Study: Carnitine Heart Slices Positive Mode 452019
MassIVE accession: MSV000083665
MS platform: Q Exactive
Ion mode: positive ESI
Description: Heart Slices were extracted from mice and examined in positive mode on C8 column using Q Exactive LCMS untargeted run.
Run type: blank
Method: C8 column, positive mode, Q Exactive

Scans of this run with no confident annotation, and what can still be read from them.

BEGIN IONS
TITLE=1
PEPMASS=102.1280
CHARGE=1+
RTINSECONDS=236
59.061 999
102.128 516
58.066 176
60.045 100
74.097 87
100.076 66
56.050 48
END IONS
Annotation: Composition C6H16N+; not identified further. Some main peaks are unassigned, so the spectrum may be mixed.

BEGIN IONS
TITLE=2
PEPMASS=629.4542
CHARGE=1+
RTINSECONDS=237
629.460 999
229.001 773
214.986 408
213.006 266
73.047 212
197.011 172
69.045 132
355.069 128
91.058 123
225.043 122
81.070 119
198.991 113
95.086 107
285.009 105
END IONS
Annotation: Small ions: 95.086 C7H11+, 81.070 C6H9+, 69.045 C3H5N2+.

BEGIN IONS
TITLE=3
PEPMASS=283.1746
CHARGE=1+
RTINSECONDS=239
89.060 999 C4H9O2+
152.057 599
133.086 513 C6H13O3+
57.071 433 C4H9+
69.070 427 C5H9+
55.055 288 C4H7+
83.086 284 C6H11+
71.086 266 C5H11+
73.029 258 C3H5O2+
81.070 254 C6H9+
134.097 221
136.062 220
95.086 219 C7H11+
239.149 198 C10H23O6+ (C2H4O lost)
END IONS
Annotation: Tentatively Hexaethylene glycol, OCCOCCOCCOCCOCCOCCO (C12H26O7, [M+H]+).
Possible structures for C12H26O7 [M+H]+ (probability): Hexaethylene glycol, OCCOCCOCCOCCOCCOCCO, p=0.58; other, p=0.42

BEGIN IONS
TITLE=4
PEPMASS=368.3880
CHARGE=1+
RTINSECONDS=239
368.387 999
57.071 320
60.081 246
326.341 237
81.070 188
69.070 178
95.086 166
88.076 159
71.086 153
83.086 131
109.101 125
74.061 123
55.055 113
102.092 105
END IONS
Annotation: Mass differences fit C3H6 to 326.341. Tentative formulas, best first: C24H50NO+ (score 0.88, explains 91%). Top candidate: [M+H]+ of C24H49NO. Assuming C24H50NO+: main product ions: 326.341 C21H44NO+, 109.101 C8H13+, 102.092 C5H12NO+, 95.086 C7H11+, 88.076 C4H10NO+, 83.086 C6H11+, 81.070 C6H9+, 74.061 C3H8NO+, 71.086 C5H11+, 69.070 C5H9+, 60.081 C3H10N+, 57.071 C4H9+, 55.055 C4H7+. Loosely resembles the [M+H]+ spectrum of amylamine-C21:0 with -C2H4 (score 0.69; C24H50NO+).

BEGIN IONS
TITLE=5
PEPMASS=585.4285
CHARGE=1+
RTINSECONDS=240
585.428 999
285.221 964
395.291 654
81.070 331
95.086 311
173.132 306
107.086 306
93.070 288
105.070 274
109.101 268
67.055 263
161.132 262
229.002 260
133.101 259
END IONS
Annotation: Small ions: 173.132 C13H17+, 133.101 C10H13+, 109.101 C8H13+, 107.086 C8H11+, 105.070 C8H9+, 95.086 C7H11+, 93.070 C7H9+, 81.070 C6H9+, 67.055 C5H7+.

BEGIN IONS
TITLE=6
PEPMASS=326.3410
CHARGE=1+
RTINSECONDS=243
326.341 999 precursor
74.061 241 C3H8NO+
57.071 73 C4H9+
89.060 44
71.086 31 C5H11+
56.050 30 C3H6N+
284.330 22 C19H42N+ (C2H2O lost)
133.086 21
73.029 18
85.102 17 C6H13+
70.066 16 C4H8N+
90.977 14
87.045 11
69.070 11 C5H9+
END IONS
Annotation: Likely formula C21H43NO ([M+H]+, ion C21H44NO+).
Possible structures for C21H43NO [M+H]+ (probability): N-methyl-N-octadecylacetamide, CCCCCCCCCCCCCCCCCCN(C)C(C)=O, p=0.28; other, p=0.72

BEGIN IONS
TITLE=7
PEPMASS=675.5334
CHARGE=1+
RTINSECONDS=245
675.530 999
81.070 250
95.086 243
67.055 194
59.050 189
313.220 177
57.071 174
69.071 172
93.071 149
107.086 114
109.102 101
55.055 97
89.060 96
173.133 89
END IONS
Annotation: Small ions: 173.133 C13H17+, 109.102 C8H13+, 107.086 C8H11+, 95.086 C7H11+, 93.071 C7H9+, 89.060 C4H9O2+, 81.070 C6H9+, 69.071 C5H9+, 67.055 C5H7+, 59.050 C3H7O+, 57.071 C4H9+. Possible markers: 89.060 (polyethylene glycol unit).

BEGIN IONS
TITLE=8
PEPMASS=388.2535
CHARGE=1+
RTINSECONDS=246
89.060 999 C4H9O2+ (*CCOCCO)
171.014 728 C3H7O8+
371.225 547
133.086 543 C6H13O3+ (*CCOCCOCCO)
153.003 428 C3H5O7+
173.010 352
87.045 350 C4H7O2+
157.015 285
207.102 268 C12H15O3+
177.128 265 C12H17O+
253.145 263
121.065 255 C8H9O+
177.112 245 C8H17O4+ (*CCOCCOCCOCCO)
155.019 145 C3H7O7+
END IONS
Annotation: [M+NH4]+ of C16H34O9, probably Octaethylene glycol, OCCOCCOCCOCCOCCOCCOCCOCCO.
Possible structures for C16H34O9 [M+NH4]+ (probability): Octaethylene glycol, OCCOCCOCCOCCOCCOCCOCCOCCO, p=0.83; other, p=0.17

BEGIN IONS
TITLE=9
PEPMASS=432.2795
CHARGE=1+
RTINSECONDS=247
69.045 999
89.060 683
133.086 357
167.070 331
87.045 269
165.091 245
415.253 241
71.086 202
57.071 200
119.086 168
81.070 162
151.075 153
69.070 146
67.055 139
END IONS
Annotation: Small ions: 133.086 C6H13O3+, 119.086 C9H11+, 89.060 C4H9O2+, 87.045 C4H7O2+, 81.070 C6H9+, 71.086 C5H11+, 69.070 C5H9+, 69.045 C3H5N2+, 67.055 C5H7+, 57.071 C4H9+. Possible markers: 133.086 (polyethylene glycol unit), 89.060 (polyethylene glycol unit). Tentative formulas, best first: C19H38N5O6+ (score 0.20, explains 88%).

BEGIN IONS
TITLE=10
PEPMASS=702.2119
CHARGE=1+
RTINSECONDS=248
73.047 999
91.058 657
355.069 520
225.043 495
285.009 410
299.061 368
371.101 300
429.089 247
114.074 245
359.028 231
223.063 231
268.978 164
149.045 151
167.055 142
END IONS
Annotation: Likely siloxane background ion.

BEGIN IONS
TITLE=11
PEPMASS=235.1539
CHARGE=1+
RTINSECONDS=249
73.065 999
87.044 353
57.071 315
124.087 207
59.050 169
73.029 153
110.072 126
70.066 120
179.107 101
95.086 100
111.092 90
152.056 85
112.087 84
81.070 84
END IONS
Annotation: Small ions: 124.087 C6H10N3+, 112.087 C5H10N3+, 111.092 C6H11N2+, 110.072 C5H8N3+, 87.044 C4H7O2+, 81.070 C6H9+, 73.065 C4H9O+, 73.029 C3H5O2+, 70.066 C4H8N+, 59.050 C3H7O+, 57.071 C4H9+.

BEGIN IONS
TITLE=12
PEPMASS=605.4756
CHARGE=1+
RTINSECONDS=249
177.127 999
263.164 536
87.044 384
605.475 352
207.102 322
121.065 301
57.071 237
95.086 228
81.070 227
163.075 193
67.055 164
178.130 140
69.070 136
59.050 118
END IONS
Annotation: Tentative formulas, best first: C37H65O6+ (score 0.53, explains 84%). Top candidate: [M+H]+ of C37H64O6. Assuming C37H65O6+: fragment formulas: 263.164 C16H23O3+, 207.102 C12H15O3+, 177.127 C12H17O+, 163.075 C10H11O2+, 121.065 C8H9O+, 95.086 C7H11+, 87.044 C4H7O2+, 81.070 C6H9+, 69.070 C5H9+, 67.055 C5H7+, 59.050 C3H7O+, 57.071 C4H9+.

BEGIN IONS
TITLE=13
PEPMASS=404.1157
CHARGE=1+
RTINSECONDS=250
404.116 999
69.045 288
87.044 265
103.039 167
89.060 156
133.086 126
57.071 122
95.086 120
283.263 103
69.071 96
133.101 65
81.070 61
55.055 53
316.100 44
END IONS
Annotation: Small ions: 133.101 C10H13+, 133.086 C6H13O3+, 103.039 C4H7O3+, 95.086 C7H11+, 89.060 C4H9O2+, 87.044 C4H7O2+, 81.070 C6H9+, 69.045 C3H5N2+, 57.071 C4H9+. Possible markers: 133.086 (polyethylene glycol unit), 89.060 (polyethylene glycol unit).

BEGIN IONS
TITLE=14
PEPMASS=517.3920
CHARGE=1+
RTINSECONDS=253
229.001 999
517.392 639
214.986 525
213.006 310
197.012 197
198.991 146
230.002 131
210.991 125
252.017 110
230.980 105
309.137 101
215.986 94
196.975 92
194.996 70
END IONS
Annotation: No annotation.

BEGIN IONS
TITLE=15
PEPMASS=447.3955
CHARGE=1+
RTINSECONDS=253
82.990 999 H4O3P+
149.023 826
57.071 779 C4H9+
71.086 639 C5H11+
85.102 410 C6H13+
89.060 122
167.034 117
87.045 87
133.086 61
150.027 51
99.117 47 C7H15+
81.070 47 C6H9+
69.070 46 C5H9+
103.039 46
END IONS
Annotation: Likely formula C26H55O3P ([M+H]+, ion C26H56O3P+).
Possible structures for C26H55O3P [M+H]+ (probability): ditridecyl hydrogen phosphite, CCCCCCCCCCCCCOP(O)OCCCCCCCCCCCCC, p=0.30; bis(11-methyldodecyl) hydrogen phosphite, CC(C)CCCCCCCCCCOP(O)OCCCCCCCCCCC(C)C, p=0.07; octyl bis(3,5,5-trimethylhexyl) phosphite, CCCCCCCCOP(OCCC(C)CC(C)(C)C)OCCC(C)CC(C)(C)C, p=0.04; decyl dioctyl phosphite, CCCCCCCCCCOP(OCCCCCCCC)OCCCCCCCC, p=0.04; CC(C)CCCCCCCOP(OCCCCCC(C)C)OCCCCCC(C)C (in silico), p=0.03; other, p=0.52

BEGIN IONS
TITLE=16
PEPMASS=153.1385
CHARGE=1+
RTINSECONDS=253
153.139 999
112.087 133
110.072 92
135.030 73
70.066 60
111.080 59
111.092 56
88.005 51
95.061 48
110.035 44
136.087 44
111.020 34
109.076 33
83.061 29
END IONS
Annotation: Ion formula probably C9H17N2+.

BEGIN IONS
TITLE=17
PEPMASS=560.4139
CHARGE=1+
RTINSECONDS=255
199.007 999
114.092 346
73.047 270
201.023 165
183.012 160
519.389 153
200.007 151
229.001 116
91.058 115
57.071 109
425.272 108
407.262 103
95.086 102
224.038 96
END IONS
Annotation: Small ions: 114.092 C6H12NO+, 95.086 C7H11+, 57.071 C4H9+.

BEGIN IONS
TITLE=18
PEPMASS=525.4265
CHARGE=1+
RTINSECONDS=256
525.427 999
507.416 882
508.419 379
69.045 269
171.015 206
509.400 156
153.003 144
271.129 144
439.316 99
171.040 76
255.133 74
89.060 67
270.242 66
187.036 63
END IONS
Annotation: Mass differences fit H2O to 507.416. Small ions: 171.040 C6H7N2O4+, 89.060 C4H9O2+, 69.045 C3H5N2+.

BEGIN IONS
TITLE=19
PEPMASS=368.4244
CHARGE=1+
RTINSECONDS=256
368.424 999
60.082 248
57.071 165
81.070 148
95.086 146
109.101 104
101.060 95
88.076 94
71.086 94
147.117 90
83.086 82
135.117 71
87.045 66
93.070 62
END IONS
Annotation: Ion formula probably C25H54N+.

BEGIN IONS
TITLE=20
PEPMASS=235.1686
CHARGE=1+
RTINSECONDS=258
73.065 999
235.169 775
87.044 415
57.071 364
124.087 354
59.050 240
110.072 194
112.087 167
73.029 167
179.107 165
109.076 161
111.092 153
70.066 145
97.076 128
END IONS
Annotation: Mass differences fit C4H8 to 179.107. Small ions: 112.087 C5H10N3+, 110.072 C5H8N3+, 87.044 C4H7O2+, 73.065 C4H9O+, 73.029 C3H5O2+, 70.066 C4H8N+, 59.050 C3H7O+, 57.071 C4H9+. Possible markers: 110.072 (histidine immonium).

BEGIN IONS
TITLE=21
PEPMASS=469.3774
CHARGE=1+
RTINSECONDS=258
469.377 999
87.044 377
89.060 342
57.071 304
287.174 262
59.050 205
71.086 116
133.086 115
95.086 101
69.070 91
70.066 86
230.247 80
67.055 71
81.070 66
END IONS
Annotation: Small ions: 133.086 C6H13O3+, 95.086 C7H11+, 89.060 C4H9O2+, 87.044 C4H7O2+, 81.070 C6H9+, 71.086 C5H11+, 70.066 C4H8N+, 69.070 C5H9+, 67.055 C5H7+. Possible markers: 133.086 (polyethylene glycol unit), 89.060 (polyethylene glycol unit), 70.066 (proline immonium).

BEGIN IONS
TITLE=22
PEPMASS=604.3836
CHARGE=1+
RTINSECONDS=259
177.127 999 C12H17O+
263.164 554 C16H23O3+
207.102 457 C12H15O3+
87.044 411 C4H7O2+
121.065 292 C8H9O+
163.075 213 C10H11O2+
95.086 176 C7H11+
67.055 134 C5H7+
81.070 131 C6H9+
109.102 127 C8H13+
57.071 125 C4H9+
161.096 121 C11H13O+
219.138 106 C14H19O2+
178.131 100
END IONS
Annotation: Tentatively Cc1cc(CCC(=O)OCCOCCOCCOC(=O)CCc2cc(C)c(O)c(C(C)(C)C)c2)cc(C(C)(C)C)c1O (C34H50O8, [M+NH4]+). Likely class: Benzene and substituted derivatives.
Possible structures for C34H50O8 [M+NH4]+ (probability): Cc1cc(CCC(=O)OCCOCCOCCOC(=O)CCc2cc(C)c(O)c(C(C)(C)C)c2)cc(C(C)(C)C)c1O, p=0.56; other, p=0.44

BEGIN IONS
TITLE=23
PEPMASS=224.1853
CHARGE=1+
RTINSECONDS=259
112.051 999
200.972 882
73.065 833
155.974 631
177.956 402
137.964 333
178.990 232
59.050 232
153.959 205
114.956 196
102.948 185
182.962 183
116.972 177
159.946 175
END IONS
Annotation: Likely formula C10H22O4 ([M+NH4]+, ion C10H26NO4+). Some main peaks are unassigned, so the spectrum may be mixed.

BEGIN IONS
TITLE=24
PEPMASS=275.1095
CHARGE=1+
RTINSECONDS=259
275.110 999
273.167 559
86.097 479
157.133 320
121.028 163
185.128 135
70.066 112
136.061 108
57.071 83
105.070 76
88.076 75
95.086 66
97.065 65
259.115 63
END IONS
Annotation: Small ions: 105.070 C8H9+, 97.065 C6H9O+, 95.086 C7H11+, 70.066 C4H8N+, 57.071 C4H9+. Possible markers: 70.066 (proline immonium).

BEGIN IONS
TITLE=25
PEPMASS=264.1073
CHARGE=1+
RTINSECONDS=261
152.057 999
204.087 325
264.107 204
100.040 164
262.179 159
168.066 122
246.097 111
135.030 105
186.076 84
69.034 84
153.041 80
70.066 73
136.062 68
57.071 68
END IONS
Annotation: Ion formula probably C10H18NO7+. This spectrum alone may not be enough to confirm it.

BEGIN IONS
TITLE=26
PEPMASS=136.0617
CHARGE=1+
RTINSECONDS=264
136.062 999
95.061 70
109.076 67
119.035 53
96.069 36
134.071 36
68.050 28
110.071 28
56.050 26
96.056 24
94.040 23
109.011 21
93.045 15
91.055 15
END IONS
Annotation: Composition C5H6N5+; not identified further.

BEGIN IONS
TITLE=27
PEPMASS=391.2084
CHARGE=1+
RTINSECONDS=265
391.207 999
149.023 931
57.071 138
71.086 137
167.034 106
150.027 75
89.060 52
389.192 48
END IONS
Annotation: Small ions: 89.060 C4H9O2+, 71.086 C5H11+, 57.071 C4H9+. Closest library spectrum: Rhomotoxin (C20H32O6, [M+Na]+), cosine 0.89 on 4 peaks; too weak to name it.

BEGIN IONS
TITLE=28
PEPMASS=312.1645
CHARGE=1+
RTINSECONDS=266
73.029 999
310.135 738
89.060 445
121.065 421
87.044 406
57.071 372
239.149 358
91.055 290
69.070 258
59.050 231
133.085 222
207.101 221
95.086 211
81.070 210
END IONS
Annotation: Small ions: 121.065 C8H9O+, 95.086 C7H11+, 91.055 C7H7+, 89.060 C4H9O2+, 87.044 C4H7O2+, 81.070 C6H9+, 73.029 C3H5O2+, 69.070 C5H9+. Possible markers: 91.055 (benzyl or tropylium), 89.060 (polyethylene glycol unit).

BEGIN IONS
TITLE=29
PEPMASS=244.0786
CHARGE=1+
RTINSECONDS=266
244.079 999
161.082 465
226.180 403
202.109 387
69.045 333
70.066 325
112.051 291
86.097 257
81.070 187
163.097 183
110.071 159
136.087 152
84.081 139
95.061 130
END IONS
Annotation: Small ions: 161.082 C8H9N4+, 136.087 C7H10N3+, 110.071 C5H8N3+, 95.061 C5H7N2+, 86.097 C5H12N+, 84.081 C5H10N+, 70.066 C4H8N+. Possible markers: 110.071 (histidine immonium), 86.097 (leucine or isoleucine immonium), 84.081 (lysine or pipecolate immonium).
